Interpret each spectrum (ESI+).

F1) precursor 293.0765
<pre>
103.0530  11 "C8H7+"
105.0328  25 "C7H5O+"
115.0533  72 "C9H7+"
116.0556  9
131.0478  8 "C9H7O+"
165.0692  10 "C13H9+"
178.0765  10
191.0852  100 "C15H11+"
192.0895  14
202.0782  23
203.0852  26 "C16H11+"
204.0881  7
219.0801  25 "C16H11O+"
220.0847  7
</pre>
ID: C18H13O4+; most likely C18H12O4 as [M+H]+. No structure assigned. A better scan would help confirm this. Estimated probability 0.78. Elutes at 9.5 min.
Candidates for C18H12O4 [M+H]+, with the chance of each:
- 0.13 O=C1OC(=O)C2C1C1OC2(c2ccccc2)c2ccccc21
- 0.11 Ralfuranone I, O=C(O)C1=C(c2ccccc2)C(=Cc2ccccc2)C(=O)O1
- 0.03 3,6-diphenylcyclohexane-1,2,4,5-tetrone, O=C1C(=O)C(c2ccccc2)C(=O)C(=O)C1c1ccccc1
- 0.73 none of these

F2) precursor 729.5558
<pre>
100.1109  81 "C6H14N+"
101.1143  5
156.1013  4 "C8H14NO2+"
199.1805  11 "C11H23N2O+"
224.1643  24 "C13H22NO2+"
225.1678  3
227.1755  15
354.2750  100
355.2780  20
368.2910  5
481.3743  35
482.3774  10
608.4738  8
609.4767  3
</pre>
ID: C41H73N6O5+; most likely C41H72N6O5 as [M+H]+. No structure assigned. Estimated probability 0.82. Elutes at 9.0 min.
Candidates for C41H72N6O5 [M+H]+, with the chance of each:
- 0.06 CNC(CC(C)C)C(=O)N(C)C(CC(C)C)C(=O)NC(C(=O)N(C)C(CC(C)C)C(=O)N(C)C(CC(C)C)C(=O)NCCc1ccccc1)C(C)C
- 0.06 CNC(CC(C)C)C(=O)NC(C(=O)N(C)C(CC(C)C)C(=O)N(C)C(CC(C)C)C(=O)N(C)C(CC(C)C)C(=O)NCCc1ccccc1)C(C)C (in silico)
- 0.88 none of these

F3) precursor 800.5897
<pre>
142.0854  4 "C7H12NO2+"
185.1649  6 "C10H21N2O+"
196.1330  17 "C11H18NO2+"
210.1484  5 "C12H20NO2+"
213.1596  15 "C11H21N2O2+"
312.2290  5
326.2441  100
327.2469  17
340.2594  4
439.3275  49
440.3312  12
552.4122  15
553.4136  5
679.5112  4
</pre>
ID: C44H78N7O6+; most likely C44H77N7O6 as [M+H]+. No structure assigned. Estimated probability 0.78. Elutes at 8.9 min.
Candidates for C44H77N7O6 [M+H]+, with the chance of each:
- 0.12 CNC(C(=O)NC(C(=O)N(C)C(C(=O)N(C)C(C(=O)N(C)C(C(=O)N(C)C(CC(C)C)C(=O)NCCc1ccccc1)C(C)C)C(C)C)C(C)C)C(C)C)C(C)C (in silico)
- 0.06 Rhabdopeptide 5, CNC(CC(C)C)C(=O)N(C)C(C(=O)NC(C(=O)N(C)C(C(=O)N(C)C(C(=O)N(C)C(C(=O)NCCc1ccccc1)C(C)C)C(C)C)C(C)C)C(C)C)C(C)C
- 0.82 none of these

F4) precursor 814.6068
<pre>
100.1109  24 "C6H14N+"
185.1646  10 "C10H21N2O+"
196.1331  14 "C11H18NO2+"
210.1487  21 "C12H20NO2+"
213.1597  19 "C11H21N2O2+"
227.1751  12 "C12H23N2O2+"
326.2436  92
327.2467  17
340.2591  100
341.2623  19
439.3275  12
453.3430  69
454.3461  17
566.4263  21
</pre>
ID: Tentative composition C45H80N7O6+. Estimated probability 0.51. Elutes at 9.1 min.

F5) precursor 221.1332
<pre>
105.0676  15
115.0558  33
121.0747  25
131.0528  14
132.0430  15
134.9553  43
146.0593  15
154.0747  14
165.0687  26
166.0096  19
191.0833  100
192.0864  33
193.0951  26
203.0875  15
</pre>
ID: No formula scored well. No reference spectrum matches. Elutes at 8.6 min.

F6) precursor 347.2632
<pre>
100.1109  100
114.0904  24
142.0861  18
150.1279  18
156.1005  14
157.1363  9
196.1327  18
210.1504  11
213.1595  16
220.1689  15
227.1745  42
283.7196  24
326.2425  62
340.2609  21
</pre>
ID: Small ions: 150.1279 C10H16N+, 100.1109 C6H14N+. No formula scored well. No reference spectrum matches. Elutes at 9.1 min.

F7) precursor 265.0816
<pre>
103.0525  13 "C8H7+"
105.0331  7 "C7H5O+"
115.0539  47 "C9H7+"
131.0491  10 "C9H7O+"
165.0695  12 "C13H9+"
178.0773  7
189.0703  6 "C15H9+"
190.0762  10
191.0854  100 "C15H11+"
192.0895  19
193.1018  7 "C15H13+"
202.0773  9
203.0855  7 "C16H11+"
219.0808  16 "C16H11O+"
</pre>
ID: C17H13O3+; most likely C17H12O3 as [M+H]+. No structure assigned. Estimated probability 0.86. Elutes at 9.5 min.
Candidates, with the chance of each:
- 0.05 Ralfuranone J, O=C1OC(O)C(c2ccccc2)=C1C(O)c1ccccc1 as [M+H-H2O]+
- 0.04 O=C1OC(=O)C(c2ccccc2)=C1Cc1ccccc1 as [M+H]+
- 0.03 4,5-diphenylfuran-3-carboxylic acid, O=C(O)c1coc(-c2ccccc2)c1-c1ccccc1 as [M+H]+
- 0.88 none of these

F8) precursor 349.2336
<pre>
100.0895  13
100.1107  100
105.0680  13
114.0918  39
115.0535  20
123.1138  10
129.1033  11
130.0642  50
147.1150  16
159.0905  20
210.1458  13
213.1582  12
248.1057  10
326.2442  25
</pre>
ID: Small ions: 100.1107 C6H14N+. No formula scored well. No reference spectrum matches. Elutes at 8.7 min.

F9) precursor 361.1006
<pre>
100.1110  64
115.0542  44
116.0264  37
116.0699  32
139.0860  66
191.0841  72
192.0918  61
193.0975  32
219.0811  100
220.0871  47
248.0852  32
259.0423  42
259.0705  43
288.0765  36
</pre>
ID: Small ions: 116.0699 C5H10NO2+, 100.1110 C6H14N+. No formula scored well. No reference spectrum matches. Elutes at 9.4 min.

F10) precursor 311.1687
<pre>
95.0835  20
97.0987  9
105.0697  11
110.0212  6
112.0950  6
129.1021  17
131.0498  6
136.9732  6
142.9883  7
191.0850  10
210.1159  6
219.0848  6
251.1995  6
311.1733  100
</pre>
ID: Small ions: 97.0987 C7H13+. No formula scored well. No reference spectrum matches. Elutes at 8.6 min.

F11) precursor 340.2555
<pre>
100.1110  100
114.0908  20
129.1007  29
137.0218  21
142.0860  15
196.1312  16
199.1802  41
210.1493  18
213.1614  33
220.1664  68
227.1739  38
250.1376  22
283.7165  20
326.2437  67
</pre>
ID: Small ions: 100.1110 C6H14N+. Candidate ion formulas, none certain: C18H34N3O3+ 0.24. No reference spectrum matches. Elutes at 8.8 min.

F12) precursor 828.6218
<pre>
100.1109  77 "C6H14N+"
199.1804  9 "C11H23N2O+"
210.1486  19 "C12H20NO2+"
224.1646  17 "C13H22NO2+"
227.1752  16 "C12H23N2O2+"
340.2594  100
341.2623  18
354.2751  78
355.2788  14
467.3591  74
468.3624  20
594.4578  19
595.4604  7
707.5419  7
</pre>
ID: Tentative composition C46H82N7O6+. Estimated probability 0.51. Elutes at 9.2 min.

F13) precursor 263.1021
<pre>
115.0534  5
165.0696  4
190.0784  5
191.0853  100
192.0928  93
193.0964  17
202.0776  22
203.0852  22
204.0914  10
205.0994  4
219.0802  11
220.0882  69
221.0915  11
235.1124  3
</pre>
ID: Candidate ion formulas, none certain: C18H15O2+ 0.21; C16H16NaO2+ 0.10. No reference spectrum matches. Elutes at 9.6 min.

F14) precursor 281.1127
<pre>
105.0325  5 "C7H5O+"
115.0534  6 "C9H7+"
190.0775  6
191.0853  49 "C15H11+"
192.0929  85
193.0968  13
202.0776  18
203.0850  28 "C16H11+"
204.0919  14
205.1006  15 "C16H13+"
219.0804  8 "C16H11O+"
220.0882  100
221.0918  16
235.1118  8 "C17H15O+"
</pre>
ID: Likely xenofuranone, COC1=C(c2ccccc2)C(Cc2ccccc2)OC1=O (C18H16O3, [M+H]+). A better scan would help confirm this. Estimated probability 0.73. Elutes at 9.6 min.
Candidates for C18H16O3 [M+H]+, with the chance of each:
- 0.73 xenofuranone, COC1=C(c2ccccc2)C(Cc2ccccc2)OC1=O
- 0.03 2-methoxy-5,5-diphenylpenta-2,4-dienoic acid, COC(=CC=C(c1ccccc1)c1ccccc1)C(=O)O
- 0.24 none of these

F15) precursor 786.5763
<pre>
142.0858  4
185.1648  6 "C10H21N2O+"
196.1331  17 "C11H18NO2+"
213.1597  15 "C11H21N2O2+"
227.1755  2
326.2439  100
327.2471  19
328.2497  2
439.3277  48
440.3308  13
552.4116  18
553.4148  6
665.4950  5
</pre>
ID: [M+H]+ of C43H75N7O6; a weak lead is CNC(C(=O)NC(C(=O)N(C)C(C(=O)N(C)C(C(=O)N(C)C(C(=O)N(C)C(C(=O)NCCc1ccccc1)C(C)C)C(C)C)C(C)C)C(C)C)C(C)C)C(C)C or something close to it. Estimated probability 0.51. Elutes at 8.5 min.
Candidates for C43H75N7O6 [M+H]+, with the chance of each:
- 0.33 CNC(C(=O)NC(C(=O)N(C)C(C(=O)N(C)C(C(=O)N(C)C(C(=O)N(C)C(C(=O)NCCc1ccccc1)C(C)C)C(C)C)C(C)C)C(C)C)C(C)C)C(C)C
- 0.04 CC(C)C(N)C(=O)N(C)C(C(=O)N(C)C(C(=O)N(C)C(C(=O)N(C)C(C(=O)N(C)C(C(=O)NCCc1ccccc1)C(C)C)C(C)C)C(C)C)C(C)C)C(C)C (in silico)
- 0.63 none of these

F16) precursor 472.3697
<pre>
95.0835  13 "C7H11+"
100.1105  25 "C6H14N+"
102.0666  41 "C3H8N3O+"
124.0802  46
128.1072  17 "C7H14NO+"
129.1006  42
130.0859  37 "C6H12NO2+"
133.0851  50
138.0534  12 "C7H8NO2+"
147.1131  100 "C6H15N2O2+"
168.1072  18
177.1156  12
221.0959  12 "C16H13O+"
472.3731  37 "precursor"
</pre>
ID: C25H50N3O5+; most likely C25H49N3O5 as [M+H]+. No structure assigned. Likely class: Polypeptides. A better scan would help confirm this. Estimated probability 0.88. Elutes at 8.6 min.

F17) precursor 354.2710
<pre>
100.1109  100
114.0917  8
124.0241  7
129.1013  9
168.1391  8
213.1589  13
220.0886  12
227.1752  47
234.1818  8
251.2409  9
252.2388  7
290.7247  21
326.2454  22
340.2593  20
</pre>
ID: Small ions: 100.1109 C6H14N+. Candidate ion formulas, none certain: C19H36N3O3+ 0.13. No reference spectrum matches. Elutes at 9.3 min.

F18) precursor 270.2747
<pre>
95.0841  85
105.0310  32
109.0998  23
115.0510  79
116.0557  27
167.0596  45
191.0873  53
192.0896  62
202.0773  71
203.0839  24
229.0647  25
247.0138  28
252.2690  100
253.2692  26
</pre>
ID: Tentative composition C17H36NO+. A better scan would help confirm this. Much of the strong signal is not assigned to this ion. Elutes at 9.4 min.

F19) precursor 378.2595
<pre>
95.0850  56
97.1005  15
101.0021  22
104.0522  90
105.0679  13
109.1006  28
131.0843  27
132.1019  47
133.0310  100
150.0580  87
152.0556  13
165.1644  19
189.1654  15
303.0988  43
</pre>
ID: Tentative composition C22H36NO4+. A better scan would help confirm this. Much of the strong signal is not assigned to this ion. Elutes at 9.7 min.

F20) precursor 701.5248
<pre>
100.1109  12 "C6H14N+"
185.1646  11 "C10H21N2O+"
199.1805  8 "C11H23N2O+"
210.1487  26 "C12H20NO2+"
213.1594  22 "C11H21N2O2+"
227.1750  15 "C12H23N2O2+"
326.2435  100
327.2467  18
340.2591  89
341.2626  17
453.3428  58
454.3458  15
467.3584  14
580.4420  17
</pre>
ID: Likely Rhabdopeptide 700.5, CNC(C(=O)N(C)C(CC(C)C)C(=O)N(C)C(C(=O)N(C)C(C(=O)N(C)C(C(=O)NCCc1ccccc1)C(C)C)C(C)C)C(C)C)C(C)C or a close isomer (C39H68N6O5, [M+H]+). Estimated probability 0.72. Elutes at 8.5 min.

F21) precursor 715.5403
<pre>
100.1109  21 "C6H14N+"
133.0853  4
199.1805  9 "C11H23N2O+"
210.1488  12 "C12H20NO2+"
213.1602  3
224.1645  11 "C13H22NO2+"
227.1752  15 "C12H23N2O2+"
340.2592  100
341.2624  19
354.2747  7
467.3586  38
468.3623  11
594.4586  10
595.4608  3
</pre>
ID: Tentative composition C40H71N6O5+. Estimated probability 0.65. Elutes at 8.8 min.

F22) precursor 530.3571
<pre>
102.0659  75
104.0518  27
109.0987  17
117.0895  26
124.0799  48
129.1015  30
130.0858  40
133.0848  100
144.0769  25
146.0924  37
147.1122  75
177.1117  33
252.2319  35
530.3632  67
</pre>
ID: No formula scored well. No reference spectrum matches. Elutes at 8.9 min.

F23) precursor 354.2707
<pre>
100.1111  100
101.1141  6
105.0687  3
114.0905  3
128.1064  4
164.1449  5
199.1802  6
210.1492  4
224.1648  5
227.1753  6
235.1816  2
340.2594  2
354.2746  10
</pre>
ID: Small ions: 100.1111 C6H14N+. Candidate ion formulas, none certain: C19H36N3O3+ 0.19. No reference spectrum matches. Elutes at 8.7 min.

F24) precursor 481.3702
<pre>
100.1110  23 "C6H14N+"
102.0664  5 "C3H8N3O+"
124.0811  3
129.1015  26
130.0857  62 "C6H12NO2+"
133.0850  6
147.1125  100 "C6H15N2O2+"
224.1642  7 "C13H22NO2+"
260.1964  6
294.2799  9 "C19H36NO+"
312.2893  53 "C19H38NO2+"
340.2848  9 "C20H38NO3+"
354.2735  7
481.3735  3 "precursor"
</pre>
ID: Tentative composition C26H49N4O4+. Estimated probability 0.54. Elutes at 8.7 min.

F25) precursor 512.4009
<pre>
102.0663  4
124.0794  6
128.1068  3
129.1004  20
130.0858  51 "C6H12NO2+"
133.0854  7
147.1122  100 "C6H15N2O2+"
148.1170  6
260.1945  12 "C12H26N3O3+"
320.2909  4
338.3059  22 "C21H40NO2+"
339.3087  7
437.1947  4
512.4059  80 "precursor"
</pre>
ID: C28H54N3O5+; most likely C28H53N3O5 as [M+H]+. No structure assigned. Estimated probability 0.80. Elutes at 9.2 min.

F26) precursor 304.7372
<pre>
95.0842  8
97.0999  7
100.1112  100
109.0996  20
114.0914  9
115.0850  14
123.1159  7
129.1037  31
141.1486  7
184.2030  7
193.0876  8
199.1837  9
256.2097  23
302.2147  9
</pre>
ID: Small ions: 100.1112 C6H14N+, 97.0999 C7H13+. No formula scored well. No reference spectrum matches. Elutes at 9.0 min.

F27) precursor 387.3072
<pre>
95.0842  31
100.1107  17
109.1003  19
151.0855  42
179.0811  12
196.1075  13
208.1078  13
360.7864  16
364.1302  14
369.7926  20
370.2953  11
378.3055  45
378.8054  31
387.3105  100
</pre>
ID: Small ions: 100.1107 C6H14N+. No formula scored well. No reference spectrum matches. Elutes at 8.8 min.

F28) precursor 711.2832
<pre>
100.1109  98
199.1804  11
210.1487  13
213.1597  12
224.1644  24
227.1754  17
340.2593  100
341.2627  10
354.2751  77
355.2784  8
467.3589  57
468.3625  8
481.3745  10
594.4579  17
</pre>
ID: Tentative composition C39H40N6NaO6+. A better scan would help confirm this. Elutes at 8.7 min.

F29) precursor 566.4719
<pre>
99.0793  10 "C6H11O+"
102.0663  100
117.0902  24 "C6H13O2+"
124.0793  56
133.0855  90
144.0770  12
146.0929  28
155.0987  18
166.0890  13
177.1115  38
188.1042  12 "C12H14NO+"
221.1390  11
550.4832  10
566.4739  15 "precursor"
</pre>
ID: C34H64NO5+; most likely C34H60O5 as [M+NH4]+. No structure assigned. A better scan would help confirm this. Estimated probability 0.73. Elutes at 9.2 min.

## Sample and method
Species: Photorhabdus or Xenorhabdus
Acquired on: impact
Preparation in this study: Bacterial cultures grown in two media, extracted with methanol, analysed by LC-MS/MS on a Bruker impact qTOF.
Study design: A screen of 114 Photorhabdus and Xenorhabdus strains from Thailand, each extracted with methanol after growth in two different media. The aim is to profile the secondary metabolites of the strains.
Method: Bruker impact qTOF LC-MS/MS
Extract: methanol
Material: bacterial culture extract
Project: PhotoXeno Thai screen
